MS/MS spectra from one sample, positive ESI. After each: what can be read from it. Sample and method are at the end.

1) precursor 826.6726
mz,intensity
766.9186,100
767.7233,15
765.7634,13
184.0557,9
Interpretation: Best ion formula, uncertain: C48H93NO7P+. This scan alone may not settle the call. Some main peaks are unassigned, so the spectrum may be mixed. Retention time: 24.0 min.

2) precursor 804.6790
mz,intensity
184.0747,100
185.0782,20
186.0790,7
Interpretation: Likely the lipid PC O-38:1 (C46H92NO7P, [M+H]+). What was isolated is the M+2 isotope of that ion. Retention time: 24.1 min.

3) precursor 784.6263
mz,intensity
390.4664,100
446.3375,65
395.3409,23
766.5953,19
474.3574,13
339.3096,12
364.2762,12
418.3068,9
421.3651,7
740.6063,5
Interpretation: Best ion formula, uncertain: C45H87NO7P+. This scan alone may not settle the call. Some main peaks are unassigned, so the spectrum may be mixed. Retention time: 24.1 min.

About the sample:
Organism or sample type: Homo sapiens
Instrument: LTQ Orbitrap Velos
This injection: time: 48 h; treatment: viral protein NSP4 plasmid; material: cells; strain: HEK293T
Dataset: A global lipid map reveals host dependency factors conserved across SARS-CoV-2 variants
